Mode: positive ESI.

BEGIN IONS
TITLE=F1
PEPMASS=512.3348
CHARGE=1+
60.081 4
86.097 20 C5H12N+
104.107 100 C5H14NO+
125.000 5 C2H6O4P+
184.074 74 C5H15NO4P+
418.088 3
494.319 3
502.928 3
512.334 12 C24H51NO8P+ (precursor)
END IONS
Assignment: A weak lead: LPC 16:0;O, C24H50NO8P, [M+H]+. Confidence 0.99. Retention 344 s.

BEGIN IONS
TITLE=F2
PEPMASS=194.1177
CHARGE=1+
58.066 20 C3H8N+
71.952 6
107.049 3 C7H7O+
111.968 5
112.967 6
112.978 4
129.979 2
130.966 2
130.977 2
130.989 2
135.044 58 C8H7O2+
136.047 2
148.977 3
194.118 100 C11H16NO2+ (precursor)
END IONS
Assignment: Tentatively (4-carboxyphenyl)methyl-trimethylazanium, C[N+](C)(C)Cc1ccc(C(=O)O)cc1 (C11H16NO2, [M]+). Confidence 0.53. Retention 345 s.
Structure candidates for C11H16NO2 [M]+, most likely first: (4-carboxyphenyl)methyl-trimethylazanium, C[N+](C)(C)Cc1ccc(C(=O)O)cc1, p=0.53 | none of these, p=0.47

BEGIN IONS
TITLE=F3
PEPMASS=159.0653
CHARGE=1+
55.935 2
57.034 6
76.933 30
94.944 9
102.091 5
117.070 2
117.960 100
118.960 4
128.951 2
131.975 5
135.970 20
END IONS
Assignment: Likely inorganic or metal-containing ion. Confidence 0.80. Retention 347 s.

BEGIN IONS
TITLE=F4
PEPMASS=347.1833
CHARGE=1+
56.915 5
62.028 7
128.100 7
131.840 7
181.047 65 C7H10NaO4+
347.183 100 C18H28NaO5+ (precursor)
END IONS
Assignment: Tentative composition C18H28NaO5+. This ion alone may not settle the call. Confidence 0.67. Retention 349 s.

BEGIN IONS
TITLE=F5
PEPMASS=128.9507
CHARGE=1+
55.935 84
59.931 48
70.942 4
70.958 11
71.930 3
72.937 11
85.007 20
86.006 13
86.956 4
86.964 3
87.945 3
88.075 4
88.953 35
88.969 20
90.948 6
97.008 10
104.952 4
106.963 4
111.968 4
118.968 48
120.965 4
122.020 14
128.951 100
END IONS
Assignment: Likely inorganic or metal-containing ion. Confidence 0.80. Retention 350 s.

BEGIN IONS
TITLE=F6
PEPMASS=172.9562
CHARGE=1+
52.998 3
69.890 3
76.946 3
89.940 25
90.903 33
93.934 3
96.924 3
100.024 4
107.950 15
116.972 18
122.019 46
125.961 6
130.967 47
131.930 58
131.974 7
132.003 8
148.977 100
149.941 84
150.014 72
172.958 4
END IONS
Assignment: Likely inorganic or metal-containing ion. Confidence 0.80. Retention 351 s.

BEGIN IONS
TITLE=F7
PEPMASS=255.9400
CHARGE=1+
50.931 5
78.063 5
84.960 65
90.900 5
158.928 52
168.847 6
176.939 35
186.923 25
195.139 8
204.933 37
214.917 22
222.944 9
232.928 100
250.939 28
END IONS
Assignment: Likely inorganic or metal-containing ion. Confidence 0.80. Retention 352 s.

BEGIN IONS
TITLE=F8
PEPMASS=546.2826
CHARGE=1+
55.055 13 C4H7+
57.034 10 C3H5O+
67.055 42 C5H7+
69.070 16 C5H9+
79.054 25 C6H7+
81.070 36 C6H9+
83.086 9 C6H11+
85.065 4 C5H9O+
88.039 19 C3H6NO2+
91.054 42 C7H7+
93.070 31 C7H9+
95.086 39 C7H11+
97.065 12 C6H9O+
98.984 8 H4O4P+
105.070 33 C8H9+
106.050 7 C3H8NO3+
107.085 22 C8H11+
109.101 13 C8H13+
117.070 16 C9H9+
119.086 40 C9H11+
121.101 19 C9H13+
129.055 24 C6H9O3+
129.070 8 C10H9+
131.086 21 C10H11+
133.101 27 C10H13+
135.117 9 C10H15+
145.101 12 C11H13+
147.118 13 C11H15+
157.101 14 C12H13+
159.117 10 C12H15+
161.133 4 C12H17+
171.117 9 C13H15+
203.179 24 C15H23+
269.227 13 C20H29+
361.274 100 C23H37O3+
362.279 14
END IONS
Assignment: A weak lead: LPS 20:4, C26H44NO9P, [M+H]+. Confidence 0.54. Retention 352 s.

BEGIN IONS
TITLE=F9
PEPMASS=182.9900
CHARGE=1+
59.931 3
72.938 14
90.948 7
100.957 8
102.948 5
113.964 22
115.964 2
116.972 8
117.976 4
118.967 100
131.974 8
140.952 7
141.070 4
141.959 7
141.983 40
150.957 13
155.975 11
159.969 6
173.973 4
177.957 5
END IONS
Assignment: Likely inorganic or metal-containing ion. Confidence 0.80. Retention 353 s.

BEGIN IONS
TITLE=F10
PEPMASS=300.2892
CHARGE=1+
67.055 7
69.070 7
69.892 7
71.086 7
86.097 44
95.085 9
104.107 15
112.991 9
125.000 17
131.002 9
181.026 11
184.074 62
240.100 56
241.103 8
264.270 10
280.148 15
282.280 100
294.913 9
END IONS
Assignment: Mass differences fit H2O to 282.280. Small ions: 104.107 C5H14NO+, 95.085 C7H11+, 86.097 C5H12N+, 71.086 C5H11+, 69.070 C5H9+, 67.055 C5H7+. Often a marker: 104.107 (choline); isomers are possible. Retention 355 s.

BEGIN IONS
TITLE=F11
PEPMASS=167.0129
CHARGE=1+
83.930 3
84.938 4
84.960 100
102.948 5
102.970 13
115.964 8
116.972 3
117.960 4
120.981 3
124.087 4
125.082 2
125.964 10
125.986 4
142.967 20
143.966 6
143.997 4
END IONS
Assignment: Likely inorganic or metal-containing ion. Confidence 0.80. Retention 358 s.

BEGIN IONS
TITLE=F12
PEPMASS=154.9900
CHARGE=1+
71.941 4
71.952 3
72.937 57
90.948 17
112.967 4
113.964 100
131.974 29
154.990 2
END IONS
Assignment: Likely inorganic or metal-containing ion. Confidence 0.80. Retention 359 s.

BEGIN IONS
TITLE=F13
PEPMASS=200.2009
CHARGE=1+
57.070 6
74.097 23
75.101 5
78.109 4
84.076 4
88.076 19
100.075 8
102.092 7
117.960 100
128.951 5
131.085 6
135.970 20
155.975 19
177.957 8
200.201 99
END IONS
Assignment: C12H26NO+; most likely C12H25NO as [M+H]+. No structure assigned. Retention 359 s.

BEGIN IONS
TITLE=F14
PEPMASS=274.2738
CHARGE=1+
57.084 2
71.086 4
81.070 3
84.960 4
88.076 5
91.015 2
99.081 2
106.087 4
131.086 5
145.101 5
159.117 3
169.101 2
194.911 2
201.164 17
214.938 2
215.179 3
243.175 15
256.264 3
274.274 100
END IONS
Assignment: Tentative composition C16H36NO2+. This scan alone may not settle the call. Retention 360 s.

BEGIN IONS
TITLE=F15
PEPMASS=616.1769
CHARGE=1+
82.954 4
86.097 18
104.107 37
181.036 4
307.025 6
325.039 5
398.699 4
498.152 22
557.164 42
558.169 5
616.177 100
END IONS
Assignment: Small ions: 104.107 C5H14NO+, 86.097 C5H12N+. Often a marker: 104.107 (choline), 86.097 (leucine or isoleucine immonium); isomers are possible. Retention 361 s.

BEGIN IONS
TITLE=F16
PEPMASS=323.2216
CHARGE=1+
55.019 6 C3H3O+
67.055 5 C5H7+
69.070 5 C5H9+
71.086 24 C5H11+
79.055 4 C6H7+
81.070 6 C6H9+
83.049 4 C5H7O+
83.086 9 C6H11+
93.070 4
95.050 4
95.086 13 C7H11+
99.081 20 C6H11O+
107.050 5 C7H7O+
107.086 5 C8H11+
111.044 15 C6H7O2+
111.081 20 C7H11O+
119.086 14 C9H11+
121.101 6 C9H13+
123.081 4
135.080 5 C9H11O+
137.096 19 C9H13O+
153.091 7 C9H13O2+
161.096 4 C11H13O+
163.112 5 C11H15O+
165.092 5 C10H13O2+
167.107 7 C10H15O2+
175.112 8 C12H15O+
179.107 19 C11H15O2+
193.123 7 C12H17O2+
245.191 19 C17H25O+
263.201 18 C17H27O2+
273.185 23 C18H25O2+
277.872 4
291.196 100 C18H27O3+
292.200 7
323.223 30 C19H31O4+ (precursor)
END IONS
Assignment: C19H31O4+; most likely C19H30O4 as [M+H]+. No structure assigned. Confidence 0.80. Retention 361 s.

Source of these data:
Species: Mus musculus
Instrument: Q Exactive
Study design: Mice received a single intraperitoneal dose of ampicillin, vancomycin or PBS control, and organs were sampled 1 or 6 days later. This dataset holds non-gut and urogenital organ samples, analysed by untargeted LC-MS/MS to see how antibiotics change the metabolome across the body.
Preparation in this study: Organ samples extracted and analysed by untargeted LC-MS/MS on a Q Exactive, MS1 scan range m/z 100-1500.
Sex: female
Material: blood
Data set: ABX 3D Mouse Plates 22-28
Keywords: 3DMouse
